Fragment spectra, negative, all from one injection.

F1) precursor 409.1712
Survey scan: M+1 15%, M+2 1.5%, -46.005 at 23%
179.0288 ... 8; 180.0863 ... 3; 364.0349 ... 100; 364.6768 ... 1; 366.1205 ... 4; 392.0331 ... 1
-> Ion formula C17H29O11-; adduct and structure open. This scan alone may not settle the call. Some main peaks are unassigned, so the spectrum may be mixed. Eluted at 27.0 min. CE 35.

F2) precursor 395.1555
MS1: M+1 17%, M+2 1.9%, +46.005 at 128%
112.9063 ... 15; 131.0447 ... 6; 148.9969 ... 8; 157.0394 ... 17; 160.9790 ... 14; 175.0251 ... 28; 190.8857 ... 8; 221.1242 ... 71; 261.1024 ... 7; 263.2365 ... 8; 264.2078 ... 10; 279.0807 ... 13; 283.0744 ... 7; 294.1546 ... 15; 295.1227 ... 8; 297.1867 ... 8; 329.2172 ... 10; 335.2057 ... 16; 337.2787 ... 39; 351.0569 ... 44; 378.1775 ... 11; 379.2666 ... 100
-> Tentative composition C16H27O11-. This ion alone may not settle the call. Some main peaks are unassigned, so the spectrum may be mixed. Eluted at 27.3 min. CE 35.

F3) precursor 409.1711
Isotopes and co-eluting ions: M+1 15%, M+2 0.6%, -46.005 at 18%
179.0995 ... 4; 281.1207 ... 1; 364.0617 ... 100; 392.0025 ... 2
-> Tentative composition C17H29O11-. This scan alone may not settle the call. Some main peaks are unassigned, so the spectrum may be mixed. Eluted at 26.4 min. CE 35.

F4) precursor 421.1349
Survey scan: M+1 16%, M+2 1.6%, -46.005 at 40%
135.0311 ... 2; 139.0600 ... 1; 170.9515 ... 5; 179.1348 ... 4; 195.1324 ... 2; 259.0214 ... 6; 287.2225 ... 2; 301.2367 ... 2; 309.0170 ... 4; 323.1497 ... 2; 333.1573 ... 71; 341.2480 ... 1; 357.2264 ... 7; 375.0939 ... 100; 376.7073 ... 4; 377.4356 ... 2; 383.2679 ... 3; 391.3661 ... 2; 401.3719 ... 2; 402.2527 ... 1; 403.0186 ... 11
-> Tentative composition C17H25O12-. This ion alone may not settle the call. Confidence 0.64. Eluted at 26.5 min. CE 35.
Fragment ions: 375.0939 C15H19O11- (loss of C2H6O)

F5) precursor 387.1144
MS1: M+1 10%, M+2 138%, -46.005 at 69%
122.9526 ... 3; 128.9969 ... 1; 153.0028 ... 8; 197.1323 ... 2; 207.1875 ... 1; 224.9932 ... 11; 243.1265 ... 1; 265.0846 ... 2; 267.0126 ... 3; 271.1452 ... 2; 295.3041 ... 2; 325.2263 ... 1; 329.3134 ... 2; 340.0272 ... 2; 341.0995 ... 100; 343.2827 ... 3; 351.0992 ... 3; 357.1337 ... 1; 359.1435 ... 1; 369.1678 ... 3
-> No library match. Ranked ion formulas (unconfirmed): C16H24N2O5PS- (47% of fragment height). Eluted at 26.4 min. CE 35.

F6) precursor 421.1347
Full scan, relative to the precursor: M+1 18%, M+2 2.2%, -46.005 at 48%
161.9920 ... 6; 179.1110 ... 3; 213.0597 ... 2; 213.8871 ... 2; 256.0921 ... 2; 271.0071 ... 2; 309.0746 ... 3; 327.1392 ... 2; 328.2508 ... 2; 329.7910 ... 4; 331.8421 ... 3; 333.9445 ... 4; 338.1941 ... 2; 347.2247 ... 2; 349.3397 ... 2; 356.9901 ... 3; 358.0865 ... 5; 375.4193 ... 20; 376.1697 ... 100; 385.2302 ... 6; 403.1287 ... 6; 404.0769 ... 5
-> Ion formula C17H25O12-; adduct and structure open. This scan alone may not settle the call. Some main peaks are unassigned, so the spectrum may be mixed. Eluted at 26.3 min. CE 35.

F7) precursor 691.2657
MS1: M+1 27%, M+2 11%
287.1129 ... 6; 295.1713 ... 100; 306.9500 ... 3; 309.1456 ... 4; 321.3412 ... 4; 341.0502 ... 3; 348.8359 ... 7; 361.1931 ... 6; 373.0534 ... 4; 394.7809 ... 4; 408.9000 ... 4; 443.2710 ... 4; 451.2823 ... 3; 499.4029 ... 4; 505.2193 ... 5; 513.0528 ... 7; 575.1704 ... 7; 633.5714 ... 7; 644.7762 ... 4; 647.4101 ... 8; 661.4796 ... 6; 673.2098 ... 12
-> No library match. Ranked ion formulas (unconfirmed): C40H39N2O9- (47% of fragment height). Eluted at 27.5 min. CE 35.

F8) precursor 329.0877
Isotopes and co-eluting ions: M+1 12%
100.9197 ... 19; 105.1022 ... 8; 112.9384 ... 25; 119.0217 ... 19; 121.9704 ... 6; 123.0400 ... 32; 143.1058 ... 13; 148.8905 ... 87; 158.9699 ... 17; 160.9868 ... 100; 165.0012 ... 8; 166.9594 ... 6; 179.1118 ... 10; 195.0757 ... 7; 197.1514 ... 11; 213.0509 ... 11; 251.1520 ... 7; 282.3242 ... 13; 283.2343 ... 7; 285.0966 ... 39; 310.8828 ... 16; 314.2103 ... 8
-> Tentative composition C14H17O9-. Some main peaks are unassigned, so the spectrum may be mixed. Eluted at 26.6 min. CE 35.

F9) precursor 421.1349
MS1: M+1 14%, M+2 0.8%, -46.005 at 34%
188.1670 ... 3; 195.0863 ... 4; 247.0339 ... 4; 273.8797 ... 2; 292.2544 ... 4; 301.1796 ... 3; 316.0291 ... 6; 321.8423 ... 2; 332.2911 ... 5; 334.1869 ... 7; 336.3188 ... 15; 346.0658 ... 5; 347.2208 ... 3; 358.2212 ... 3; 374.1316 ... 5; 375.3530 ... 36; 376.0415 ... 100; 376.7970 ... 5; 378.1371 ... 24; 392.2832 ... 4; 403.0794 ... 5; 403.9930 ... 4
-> Tentative composition C17H25O12-. This ion alone may not settle the call. Some main peaks are unassigned, so the spectrum may be mixed. Eluted at 27.2 min. CE 35.

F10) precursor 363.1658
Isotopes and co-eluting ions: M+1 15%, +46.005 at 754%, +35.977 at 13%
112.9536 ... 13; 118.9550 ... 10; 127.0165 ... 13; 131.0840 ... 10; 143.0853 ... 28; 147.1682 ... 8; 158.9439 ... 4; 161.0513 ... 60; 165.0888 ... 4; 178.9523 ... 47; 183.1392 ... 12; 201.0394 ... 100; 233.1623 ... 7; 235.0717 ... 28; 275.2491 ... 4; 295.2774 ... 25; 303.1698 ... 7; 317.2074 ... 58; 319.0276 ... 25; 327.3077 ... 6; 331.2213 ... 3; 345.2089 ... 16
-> Tentative composition C16H27O9-. This ion alone may not settle the call. Some main peaks are unassigned, so the spectrum may be mixed. Eluted at 26.9 min. CE 35.

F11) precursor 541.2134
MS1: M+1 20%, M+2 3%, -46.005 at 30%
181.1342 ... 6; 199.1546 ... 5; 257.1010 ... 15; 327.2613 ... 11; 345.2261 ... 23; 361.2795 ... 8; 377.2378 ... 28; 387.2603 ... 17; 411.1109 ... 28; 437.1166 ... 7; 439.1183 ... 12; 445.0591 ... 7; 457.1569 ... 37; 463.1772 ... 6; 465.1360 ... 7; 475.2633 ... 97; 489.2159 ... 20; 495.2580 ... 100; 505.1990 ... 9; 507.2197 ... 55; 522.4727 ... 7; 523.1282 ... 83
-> Tentative composition C22H37O15-. This scan alone may not settle the call. Some main peaks are unassigned, so the spectrum may be mixed. Eluted at 27.0 min. CE 35.

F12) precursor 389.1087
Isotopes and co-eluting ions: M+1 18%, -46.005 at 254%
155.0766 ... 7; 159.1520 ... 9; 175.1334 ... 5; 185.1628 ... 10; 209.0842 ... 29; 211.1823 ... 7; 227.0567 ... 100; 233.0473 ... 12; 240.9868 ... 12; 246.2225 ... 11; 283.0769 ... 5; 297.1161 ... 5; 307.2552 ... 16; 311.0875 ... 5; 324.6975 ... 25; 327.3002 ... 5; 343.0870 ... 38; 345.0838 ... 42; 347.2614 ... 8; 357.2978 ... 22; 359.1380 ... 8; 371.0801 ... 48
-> Tentative composition C16H21O11-. Some main peaks are unassigned, so the spectrum may be mixed. Eluted at 26.5 min. CE 35.

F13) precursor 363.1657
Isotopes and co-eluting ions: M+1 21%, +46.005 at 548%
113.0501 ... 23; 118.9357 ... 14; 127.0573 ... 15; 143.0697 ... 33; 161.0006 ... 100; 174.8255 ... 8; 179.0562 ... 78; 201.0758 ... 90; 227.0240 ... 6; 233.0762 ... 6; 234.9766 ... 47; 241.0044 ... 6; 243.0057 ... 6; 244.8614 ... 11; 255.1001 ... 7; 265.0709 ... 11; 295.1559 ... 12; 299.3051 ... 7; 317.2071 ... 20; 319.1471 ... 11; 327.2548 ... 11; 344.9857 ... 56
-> Tentative composition C16H27O9-. This ion alone may not settle the call. Some main peaks are unassigned, so the spectrum may be mixed. Eluted at 26.3 min. CE 35.

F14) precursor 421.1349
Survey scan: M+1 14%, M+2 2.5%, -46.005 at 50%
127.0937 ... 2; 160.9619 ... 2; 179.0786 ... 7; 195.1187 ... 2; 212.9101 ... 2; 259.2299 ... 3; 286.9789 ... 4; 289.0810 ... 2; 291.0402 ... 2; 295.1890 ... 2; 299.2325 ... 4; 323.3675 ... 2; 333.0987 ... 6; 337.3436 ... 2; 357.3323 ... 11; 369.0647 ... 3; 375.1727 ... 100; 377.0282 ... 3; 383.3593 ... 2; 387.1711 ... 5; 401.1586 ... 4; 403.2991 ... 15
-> Tentative composition C17H25O12-. This ion alone may not settle the call. Some main peaks are unassigned, so the spectrum may be mixed. Eluted at 27.1 min. CE 35.

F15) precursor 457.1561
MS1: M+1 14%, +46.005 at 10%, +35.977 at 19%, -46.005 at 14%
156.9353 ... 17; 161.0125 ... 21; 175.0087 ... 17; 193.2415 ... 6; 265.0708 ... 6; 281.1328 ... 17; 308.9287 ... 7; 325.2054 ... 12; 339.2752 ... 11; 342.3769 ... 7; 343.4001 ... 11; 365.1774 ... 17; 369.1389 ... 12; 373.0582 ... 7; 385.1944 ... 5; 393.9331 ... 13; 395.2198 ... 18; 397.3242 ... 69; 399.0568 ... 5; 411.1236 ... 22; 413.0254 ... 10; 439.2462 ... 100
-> Tentative composition C17H29O14-. This scan alone may not settle the call. Some main peaks are unassigned, so the spectrum may be mixed. Eluted at 26.8 min. CE 35.

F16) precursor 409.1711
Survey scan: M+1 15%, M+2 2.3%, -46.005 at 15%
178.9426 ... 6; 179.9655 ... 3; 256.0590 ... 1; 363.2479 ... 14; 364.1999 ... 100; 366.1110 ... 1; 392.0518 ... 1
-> Tentative composition C17H29O11-. This scan alone may not settle the call. Some main peaks are unassigned, so the spectrum may be mixed. Eluted at 26.4 min. CE 35.

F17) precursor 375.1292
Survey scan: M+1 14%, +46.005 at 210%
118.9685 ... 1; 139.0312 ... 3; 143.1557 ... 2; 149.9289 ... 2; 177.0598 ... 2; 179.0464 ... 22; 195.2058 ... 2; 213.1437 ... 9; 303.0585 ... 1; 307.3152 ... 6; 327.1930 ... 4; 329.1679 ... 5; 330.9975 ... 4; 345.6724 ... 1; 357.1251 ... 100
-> Ion formula C16H23O10-; adduct and structure open. This ion alone may not settle the call. Some main peaks are unassigned, so the spectrum may be mixed. Eluted at 26.3 min. CE 35.

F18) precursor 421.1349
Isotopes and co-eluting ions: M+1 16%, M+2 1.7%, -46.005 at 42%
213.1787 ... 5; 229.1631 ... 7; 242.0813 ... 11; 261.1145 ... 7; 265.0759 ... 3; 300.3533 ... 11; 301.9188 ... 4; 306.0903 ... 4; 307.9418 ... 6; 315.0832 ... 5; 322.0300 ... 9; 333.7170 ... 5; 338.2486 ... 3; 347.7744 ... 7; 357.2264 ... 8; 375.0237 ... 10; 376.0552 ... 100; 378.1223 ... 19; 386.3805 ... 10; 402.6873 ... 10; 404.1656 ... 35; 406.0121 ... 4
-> Tentative composition C17H25O12-. This ion alone may not settle the call. Some main peaks are unassigned, so the spectrum may be mixed. Eluted at 27.3 min. CE 35.

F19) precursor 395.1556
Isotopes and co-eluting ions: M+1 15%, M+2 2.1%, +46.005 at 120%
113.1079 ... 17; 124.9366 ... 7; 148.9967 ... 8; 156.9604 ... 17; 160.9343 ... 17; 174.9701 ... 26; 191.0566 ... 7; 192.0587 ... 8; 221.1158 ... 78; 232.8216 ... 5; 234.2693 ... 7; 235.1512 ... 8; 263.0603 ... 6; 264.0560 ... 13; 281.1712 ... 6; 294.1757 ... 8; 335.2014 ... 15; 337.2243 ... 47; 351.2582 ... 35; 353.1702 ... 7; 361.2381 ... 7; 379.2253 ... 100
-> Tentative composition C16H27O11-. This ion alone may not settle the call. Some main peaks are unassigned, so the spectrum may be mixed. Eluted at 27.4 min. CE 35.

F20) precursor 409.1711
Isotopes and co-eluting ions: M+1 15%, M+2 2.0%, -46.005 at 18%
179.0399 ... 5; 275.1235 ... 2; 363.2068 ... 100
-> Ion formula C17H29O11-; adduct and structure open. This scan alone may not settle the call. Some main peaks are unassigned, so the spectrum may be mixed. Eluted at 26.3 min. CE 35.

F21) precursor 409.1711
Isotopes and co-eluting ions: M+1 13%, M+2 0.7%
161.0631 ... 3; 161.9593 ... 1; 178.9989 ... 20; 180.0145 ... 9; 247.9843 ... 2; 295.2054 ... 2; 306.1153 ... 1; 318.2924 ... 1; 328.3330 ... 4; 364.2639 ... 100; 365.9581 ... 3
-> Ion formula C17H29O11-; adduct and structure open. This scan alone may not settle the call. Some main peaks are unassigned, so the spectrum may be mixed. Eluted at 27.6 min. CE 35.

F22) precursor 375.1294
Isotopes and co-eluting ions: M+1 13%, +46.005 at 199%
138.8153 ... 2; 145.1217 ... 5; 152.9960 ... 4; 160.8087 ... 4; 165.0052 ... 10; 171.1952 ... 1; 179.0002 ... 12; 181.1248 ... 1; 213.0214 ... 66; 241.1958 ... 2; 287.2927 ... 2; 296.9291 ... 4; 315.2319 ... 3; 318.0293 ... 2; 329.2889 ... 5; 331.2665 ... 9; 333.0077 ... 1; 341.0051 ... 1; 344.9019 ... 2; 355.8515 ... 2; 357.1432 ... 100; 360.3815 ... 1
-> Tentative composition C16H23O10-. This scan alone may not settle the call. Some main peaks are unassigned, so the spectrum may be mixed. Eluted at 27.2 min. CE 35.

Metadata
Listed for the study as a whole: Petroselinum crispum, blank sample
Instrument: LTQ-FT (Thermo Fisher Scientific)
Sample metadata: organism: Petroselinum crispum; tissue: shoot; treatment: greenhouse grown, 15N labeled
Data set: LC-MS analysis of parsley
